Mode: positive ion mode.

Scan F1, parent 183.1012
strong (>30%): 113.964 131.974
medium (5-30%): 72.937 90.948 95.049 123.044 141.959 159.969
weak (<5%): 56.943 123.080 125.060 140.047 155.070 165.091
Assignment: Likely inorganic or metal-containing ion. (p = 0.80). Elutes at 504 s.

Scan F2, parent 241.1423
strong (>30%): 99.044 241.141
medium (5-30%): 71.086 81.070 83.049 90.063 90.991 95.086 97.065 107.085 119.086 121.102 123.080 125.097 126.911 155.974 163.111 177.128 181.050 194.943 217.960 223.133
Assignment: Mass differences fit H2O to 223.133, C6H10O4 to 95.086. Fragments with one fitting formula: 119.086 C9H11+, 107.085 C8H11+, 99.044 C5H7O2+, 97.065 C6H9O+, 95.086 C7H11+, 83.049 C5H7O+, 81.070 C6H9+, 71.086 C5H11+. Elutes at 504 s.

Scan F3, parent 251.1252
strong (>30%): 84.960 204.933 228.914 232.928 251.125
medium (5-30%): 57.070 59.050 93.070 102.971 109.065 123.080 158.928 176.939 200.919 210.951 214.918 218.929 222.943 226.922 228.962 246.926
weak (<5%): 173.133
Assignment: Likely inorganic or metal-containing ion. (p = 0.80). Elutes at 507 s.

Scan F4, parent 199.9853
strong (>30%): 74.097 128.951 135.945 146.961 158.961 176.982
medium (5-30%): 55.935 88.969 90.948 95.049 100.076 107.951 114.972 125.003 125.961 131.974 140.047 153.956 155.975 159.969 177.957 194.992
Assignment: Likely inorganic or metal-containing ion. (p = 0.80). Elutes at 507 s.

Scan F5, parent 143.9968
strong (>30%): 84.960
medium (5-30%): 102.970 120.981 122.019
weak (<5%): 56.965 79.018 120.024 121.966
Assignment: Likely inorganic or metal-containing ion. (p = 0.80). Elutes at 507 s.

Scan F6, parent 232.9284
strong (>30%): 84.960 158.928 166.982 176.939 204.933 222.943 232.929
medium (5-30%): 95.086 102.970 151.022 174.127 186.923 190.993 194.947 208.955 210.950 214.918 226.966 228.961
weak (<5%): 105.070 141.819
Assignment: Likely inorganic or metal-containing ion. (p = 0.80). Elutes at 507 s.

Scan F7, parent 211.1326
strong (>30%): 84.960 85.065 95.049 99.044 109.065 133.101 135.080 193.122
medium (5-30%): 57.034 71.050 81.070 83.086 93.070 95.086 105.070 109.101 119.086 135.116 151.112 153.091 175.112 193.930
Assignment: Likely formula C12H18O3 ([M+H]+, ion C12H19O3+). (p = 0.88). Elutes at 508 s.
Assigned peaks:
- 57.034 C3H5O+ (loss of C9H14O2)
- 71.050 C4H7O+ (loss of C8H12O2)
- 81.070 C6H9+ (loss of C6H10O3)
- 83.086 C6H11+ (loss of C6H8O3)
- 85.065 C5H9O+ (loss of C7H10O2)
- 93.070 C7H9+ (loss of C5H10O3)
- 95.049 C6H7O+ (loss of C6H12O2)
- 95.086 C7H11+ (loss of C5H8O3)
- 99.044 C5H7O2+ (loss of C7H12O)
- 105.070 C8H9+ (loss of C4H10O3)
- 109.065 C7H9O+ (loss of C5H10O2)
- 109.101 C8H13+ (loss of C4H6O3)
- 119.086 C9H11+ (loss of C3H8O3)
- 133.101 C10H13+ (loss of C2H6O3)
- 135.080 C9H11O+ (loss of C3H8O2)
- 135.116 C10H15+ (loss of C2H4O3)
- 151.112 C10H15O+ (loss of C2H4O2)
- 153.091 C9H13O2+ (loss of C3H6O)
- 175.112 C12H15O+ (loss of 2 H2O)
- 193.122 C12H17O2+ (loss of H2O)
Candidates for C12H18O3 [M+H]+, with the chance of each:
- 0.05 Jasmonic acid, CCC=CCC1C(=O)CCC1CC(=O)O
- 0.04 1-cyclohexylhexane-1,2,5-trione, CC(=O)CCC(=O)C(=O)C1CCCCC1
- 0.91 something else

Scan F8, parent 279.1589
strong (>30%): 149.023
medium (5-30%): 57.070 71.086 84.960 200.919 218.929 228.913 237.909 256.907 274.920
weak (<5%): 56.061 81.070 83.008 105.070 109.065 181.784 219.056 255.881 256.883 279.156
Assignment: Tentatively Dibutyl phthalate, CCCCOC(=O)c1ccccc1C(=O)OCCCC or a related isomer (C16H22O4, [M+H]+). Class: Benzene and substituted derivatives. (p = 0.58). Elutes at 508 s.
Assigned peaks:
- 57.070 C4H9+
- 71.086 C5H11+
- 81.070 C6H9+ (loss of C10H14O4)
- 149.023 C8H5O3+ (loss of C8H18O)
Candidates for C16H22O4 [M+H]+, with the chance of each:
- 0.58 Dibutyl phthalate, CCCCOC(=O)c1ccccc1C(=O)OCCCC
- 0.10 Diisobutyl phthalate, CC(C)COC(=O)c1ccccc1C(=O)OCC(C)C
- 0.32 something else

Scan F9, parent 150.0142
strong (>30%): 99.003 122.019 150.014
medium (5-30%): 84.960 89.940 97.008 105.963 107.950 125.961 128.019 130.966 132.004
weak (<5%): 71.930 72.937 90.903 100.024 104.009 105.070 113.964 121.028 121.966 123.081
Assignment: Mass differences fit H2O to 132.004, CO to 122.019. Elutes at 508 s.

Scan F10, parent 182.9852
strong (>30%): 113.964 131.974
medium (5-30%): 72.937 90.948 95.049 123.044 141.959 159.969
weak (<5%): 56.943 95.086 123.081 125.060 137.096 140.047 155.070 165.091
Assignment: Reads as iron adduct ion (FeC5H7N2O2+). (p = 0.93). Elutes at 509 s.

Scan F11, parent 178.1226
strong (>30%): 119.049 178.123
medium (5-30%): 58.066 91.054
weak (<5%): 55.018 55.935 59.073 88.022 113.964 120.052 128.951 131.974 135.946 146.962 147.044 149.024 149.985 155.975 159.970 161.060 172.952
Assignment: Likely formula C11H15NO ([M+H]+, ion C11H16NO+). This scan alone may not settle the call. (p = 0.86). Elutes at 510 s.
Assigned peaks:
- 58.066 C3H8N+ (loss of C8H8O)
- 91.054 C7H7+ (loss of C4H9NO)
- 119.049 C8H7O+ (loss of C3H9N)
- 178.123 precursor

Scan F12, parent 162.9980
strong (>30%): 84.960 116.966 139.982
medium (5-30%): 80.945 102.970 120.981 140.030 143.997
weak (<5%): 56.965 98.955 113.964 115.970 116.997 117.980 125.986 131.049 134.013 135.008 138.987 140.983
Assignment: Likely inorganic or metal-containing ion. This scan alone may not settle the call. (p = 0.78). Elutes at 510 s.

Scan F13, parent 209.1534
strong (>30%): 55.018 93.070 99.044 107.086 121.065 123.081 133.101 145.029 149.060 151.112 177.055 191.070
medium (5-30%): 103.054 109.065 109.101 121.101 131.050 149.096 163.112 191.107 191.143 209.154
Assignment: The ion is C13H21O2+. (p = 1.00). Elutes at 511 s.
Assigned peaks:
- 55.018 C3H3O+ (loss of C10H18O)
- 93.070 C7H9+ (loss of C6H12O2)
- 99.044 C5H7O2+ (loss of C8H14)
- 103.054 C8H7+ (loss of C5H14O2)
- 107.086 C8H11+ (loss of C5H10O2)
- 109.065 C7H9O+ (loss of C6H12O)
- 109.101 C8H13+ (loss of C5H8O2)
- 121.065 C8H9O+ (loss of C5H12O)
- 133.101 C10H13+ (loss of C3H8O2)
- 149.096 C10H13O+ (loss of C3H8O)
- 151.112 C10H15O+ (loss of C3H6O)
- 163.112 C11H15O+ (loss of C2H6O)
- 191.143 C13H19O+ (loss of H2O)
- 209.154 precursor

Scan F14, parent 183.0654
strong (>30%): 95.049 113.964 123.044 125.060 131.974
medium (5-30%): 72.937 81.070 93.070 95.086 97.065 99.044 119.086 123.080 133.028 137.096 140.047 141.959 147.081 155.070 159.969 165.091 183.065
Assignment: Tentatively Syringaldehyde, COc1cc(C=O)cc(OC)c1O or a related isomer (C9H10O4, [M+H]+). Class: Phenols. (p = 0.55). Elutes at 511 s.
Assigned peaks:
- 81.070 C6H9+ (loss of C3H2O4)
- 93.070 C7H9+ (loss of C2H2O4)
- 95.049 C6H7O+ (loss of C3H4O3)
- 95.086 C7H11+ (loss of C2O4)
- 97.065 C6H9O+ (loss of C3H2O3)
- 99.044 C5H7O2+ (loss of C4H4O2)
- 123.044 C7H7O2+ (loss of C2H4O2)
- 125.060 C7H9O2+ (loss of C2H2O2)
- 133.028 C8H5O2+ (loss of CH6O2)
- 140.047 C7H8O3+•
- 155.070 C8H11O3+ (loss of CO)
- 183.065 precursor
Candidates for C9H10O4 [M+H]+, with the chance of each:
- 0.10 Syringaldehyde, COc1cc(C=O)cc(OC)c1O
- 0.90 something else

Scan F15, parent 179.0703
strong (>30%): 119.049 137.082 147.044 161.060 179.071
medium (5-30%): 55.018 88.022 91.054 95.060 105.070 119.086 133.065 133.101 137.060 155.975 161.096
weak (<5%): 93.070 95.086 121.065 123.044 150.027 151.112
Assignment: [M+H]+ of C10H10O3; probably Coniferyl aldehyde, COc1cc(C=CC=O)ccc1O or a near isomer. (p = 0.80). Elutes at 511 s.
Assigned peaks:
- 55.018 C3H3O+ (loss of C7H8O2)
- 91.054 C7H7+ (loss of C3H4O3)
- 105.070 C8H9+ (loss of C2H2O3)
- 119.049 C8H7O+ (loss of C2H4O2)
- 133.065 C9H9O+ (loss of CH2O2)
- 137.060 C8H9O2+ (loss of C2H2O)
- 147.044 C9H7O2+ (loss of CH4O)
- 161.060 C10H9O2+ (loss of H2O)
- 179.071 precursor
Candidates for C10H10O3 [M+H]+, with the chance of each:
- 0.45 Coniferyl aldehyde, COc1cc(C=CC=O)ccc1O
- 0.07 3-(3-hydroxy-4-methoxyphenyl)prop-2-enal, COc1ccc(C=CC=O)cc1O
- 0.48 something else

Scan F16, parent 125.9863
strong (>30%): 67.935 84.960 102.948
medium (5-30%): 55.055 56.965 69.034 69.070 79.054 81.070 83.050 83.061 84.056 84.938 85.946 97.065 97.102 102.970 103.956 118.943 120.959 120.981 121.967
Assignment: Likely inorganic or metal-containing ion. (p = 0.80). Elutes at 512 s.

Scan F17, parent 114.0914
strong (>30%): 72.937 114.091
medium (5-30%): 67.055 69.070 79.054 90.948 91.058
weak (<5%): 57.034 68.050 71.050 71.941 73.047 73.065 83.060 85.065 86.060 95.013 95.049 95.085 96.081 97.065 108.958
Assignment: Likely formula C6H11NO ([M+H]+, ion C6H12NO+). Elutes at 512 s.

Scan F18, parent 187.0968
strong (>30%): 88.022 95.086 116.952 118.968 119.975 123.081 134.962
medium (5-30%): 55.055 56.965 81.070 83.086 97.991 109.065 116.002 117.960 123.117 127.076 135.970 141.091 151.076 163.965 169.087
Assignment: Likely formula C9H14O4 ([M+H]+, ion C9H15O4+). Much of the strong signal is not assigned to this ion. Elutes at 513 s.

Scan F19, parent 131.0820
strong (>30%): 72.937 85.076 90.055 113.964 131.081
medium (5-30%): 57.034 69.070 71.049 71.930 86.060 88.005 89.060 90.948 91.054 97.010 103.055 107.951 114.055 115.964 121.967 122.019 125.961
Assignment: Best ion formula, uncertain: C5H11N2O2+. This scan alone may not settle the call. (p = 0.90). Elutes at 514 s.
Assigned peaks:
- 57.034 C3H5O+ (loss of C2H6N2O)
- 71.049 C4H7O+ (loss of CH4N2O)
- 85.076 C4H9N2+ (loss of CH2O2)
- 86.060 C4H8NO+ (loss of CH3NO)
- 89.060 C4H9O2+ (loss of CH2N2)
- 90.055 C3H8NO2+ (loss of C2H3N)
- 114.055 C5H8NO2+ (loss of NH3)
- 131.081 precursor

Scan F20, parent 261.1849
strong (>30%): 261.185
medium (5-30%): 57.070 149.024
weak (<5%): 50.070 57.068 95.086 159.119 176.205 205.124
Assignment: Best ion formula, uncertain: C17H25O2+. (p = 0.58). Elutes at 514 s.
Assigned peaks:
- 57.070 C4H9+
- 95.086 C7H11+ (loss of C10H14O2)
- 205.124 C13H17O2+ (loss of C4H8)
- 261.185 precursor

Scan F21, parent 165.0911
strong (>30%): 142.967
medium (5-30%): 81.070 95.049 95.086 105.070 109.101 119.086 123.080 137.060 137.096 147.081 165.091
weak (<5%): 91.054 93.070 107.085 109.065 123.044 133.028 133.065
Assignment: The ion is C10H13O2+. Much of the strong signal is not assigned to this ion. Elutes at 515 s.

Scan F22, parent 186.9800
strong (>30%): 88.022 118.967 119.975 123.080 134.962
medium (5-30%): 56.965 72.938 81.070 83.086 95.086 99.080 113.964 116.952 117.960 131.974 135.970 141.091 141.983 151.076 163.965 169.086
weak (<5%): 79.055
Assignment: Likely inorganic or metal-containing ion. (p = 0.80). Elutes at 515 s.

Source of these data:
Sample origin: Homo sapiens
Acquired on: Q Exactive
Clinical group: healthy
Extract: ethanol-water (9:1)
Method: C18 positive ESI, Q Exactive
Material: arm skin
Title: Amerindians UrbanizationGradient
Accession: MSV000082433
